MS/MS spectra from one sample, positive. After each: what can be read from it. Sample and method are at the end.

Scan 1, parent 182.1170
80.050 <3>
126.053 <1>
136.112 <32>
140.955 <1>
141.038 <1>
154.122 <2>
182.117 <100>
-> C10H16NO2+; most likely C10H15NO2 as [M+H]+. No structure assigned. Estimated probability 0.77. RT = 16.6 min.
Peaks:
80.050: C5H6N+
136.112: C9H14N+
154.122: C9H16NO+
182.117: C10H16NO2+ (precursor)

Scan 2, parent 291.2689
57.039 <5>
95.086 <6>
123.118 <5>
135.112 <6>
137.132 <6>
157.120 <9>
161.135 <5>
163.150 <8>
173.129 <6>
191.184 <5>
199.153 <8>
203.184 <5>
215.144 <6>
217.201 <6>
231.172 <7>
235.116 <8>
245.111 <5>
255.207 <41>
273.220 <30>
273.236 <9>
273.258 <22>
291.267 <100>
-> Tentative composition C20H35O+. RT = 16.6 min

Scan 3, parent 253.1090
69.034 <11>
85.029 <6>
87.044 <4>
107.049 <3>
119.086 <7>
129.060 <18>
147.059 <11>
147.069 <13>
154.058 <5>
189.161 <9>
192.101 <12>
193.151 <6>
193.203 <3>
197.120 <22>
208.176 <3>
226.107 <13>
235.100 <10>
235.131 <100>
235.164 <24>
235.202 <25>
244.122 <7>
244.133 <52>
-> Precursor loses H2O to 235.100. Fragments with one fitting formula: 119.086 C9H11+, 85.029 C4H5O2+. RT = 16.6 min

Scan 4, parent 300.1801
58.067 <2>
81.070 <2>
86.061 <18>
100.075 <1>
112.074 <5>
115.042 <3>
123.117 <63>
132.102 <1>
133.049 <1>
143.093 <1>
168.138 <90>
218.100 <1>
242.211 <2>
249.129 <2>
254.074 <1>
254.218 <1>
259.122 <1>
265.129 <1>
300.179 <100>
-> Ranked ion formulas (unconfirmed): C15H26NO5+ 0.68. Under C15H26NO5+: fragments: 168.138 C10H18NO+, 123.117 C9H15+, 86.061 C4H8NO+. Precursor loses C5H8O4 to 168.138. RT = 16.6 min

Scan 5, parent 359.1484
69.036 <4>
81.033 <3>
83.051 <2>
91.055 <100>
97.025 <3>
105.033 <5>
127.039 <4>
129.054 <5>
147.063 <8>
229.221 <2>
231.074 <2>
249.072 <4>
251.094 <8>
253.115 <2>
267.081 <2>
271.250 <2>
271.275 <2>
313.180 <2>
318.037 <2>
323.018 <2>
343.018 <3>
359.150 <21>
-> C20H23O6+; most likely C20H22O6 as [M+H]+. No structure assigned. A better scan would help confirm this. Estimated probability 0.76. RT = 16.6 min.
Candidates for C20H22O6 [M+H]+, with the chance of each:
OCC(O)C1OC(c2ccccc2)OC2COC(c3ccccc3)OC21 (0.24)
OCC1OC(c2ccccc2)OC2C(CO)OC(c3ccccc3)OC12 (0.09)
OC1C(OCc2ccccc2)OC2COC(c3ccccc3)OC2C1O (0.08)
OC1OC2COC(c3ccccc3)OC2C(OCc2ccccc2)C1O (0.04)
OCC1OC(c2ccccc2)OC2C(O)COC(c3ccccc3)OC12 (0.04)
none of these (0.51)
Peaks:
91.055: C7H7+
105.033: C7H5O+
129.054: C6H9O3+
359.150: C20H23O6+ (precursor)

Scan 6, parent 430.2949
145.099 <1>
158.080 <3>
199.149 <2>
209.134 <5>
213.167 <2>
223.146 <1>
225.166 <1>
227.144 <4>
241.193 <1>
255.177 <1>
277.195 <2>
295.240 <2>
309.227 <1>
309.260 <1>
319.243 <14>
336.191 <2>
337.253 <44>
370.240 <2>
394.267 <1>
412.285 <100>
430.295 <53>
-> [M+H-2H2O]+ of C26H43NO6, probably glycocholic acid, CC(CCC(=O)NCC(=O)O)C1CCC2C3C(O)CC4CC(O)CCC4(C)C3CC(O)C12C. Class: Steroids and steroid derivatives. Estimated probability 0.87. RT = 16.6 min.
Candidates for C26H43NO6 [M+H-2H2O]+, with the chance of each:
glycocholic acid, CC(CCC(=O)NCC(=O)O)C1CCC2C3C(O)CC4CC(O)CCC4(C)C3CC(O)C12C (0.87)
none of these (0.13)
Peaks:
209.134: C16H17+
319.243: C24H31+
337.253: C24H33O+
412.285: C26H38NO3+
430.295: C26H40NO4+ (precursor)

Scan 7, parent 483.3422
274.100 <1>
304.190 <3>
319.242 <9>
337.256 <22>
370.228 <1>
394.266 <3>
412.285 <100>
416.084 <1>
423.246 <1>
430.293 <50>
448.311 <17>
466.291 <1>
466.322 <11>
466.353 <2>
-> Tentatively glycocholic acid, CC(CCC(=O)NCC(=O)O)C1CCC2C3C(O)CC4CC(O)CCC4(C)C3CC(O)C12C (C26H43NO6, [M+NH4]+). Class: Steroids and steroid derivatives. Estimated probability 0.69. RT = 16.6 min.
Candidates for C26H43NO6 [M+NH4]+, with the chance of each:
glycocholic acid, CC(CCC(=O)NCC(=O)O)C1CCC2C3C(O)CC4CC(O)CCC4(C)C3CC(O)C12C (0.69)
glycohyocholic acid, CC(CCC(=O)NCC(=O)O)C1CCC2C3C(O)C(O)C4CC(O)CCC4(C)C3CCC12C (0.05)
none of these (0.26)
Peaks:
319.242: C24H31+
412.285: C26H38NO3+
430.293: C26H40NO4+

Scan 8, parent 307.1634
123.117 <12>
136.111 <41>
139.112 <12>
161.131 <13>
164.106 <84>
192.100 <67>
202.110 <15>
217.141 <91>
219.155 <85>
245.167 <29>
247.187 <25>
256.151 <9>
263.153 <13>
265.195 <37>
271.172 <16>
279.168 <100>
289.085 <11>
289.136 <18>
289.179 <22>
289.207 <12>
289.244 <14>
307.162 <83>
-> Tentative composition C16H23N2O4+. This spectrum alone may not be enough to confirm it. RT = 16.6 min

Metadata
Organism or sample type: Aspergillus sydowii
Mass spectrometer: TripleTOF 5600
Strain: EXF-12860
Time: 4 days
Method: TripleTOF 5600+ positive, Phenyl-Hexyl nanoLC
Material: culture supernatant
Treatment: 1 M NaCl (optimal)
Title: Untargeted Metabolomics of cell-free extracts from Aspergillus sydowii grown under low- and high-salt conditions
Tags: untargeted metabolomics, exometabolome, aspergillus
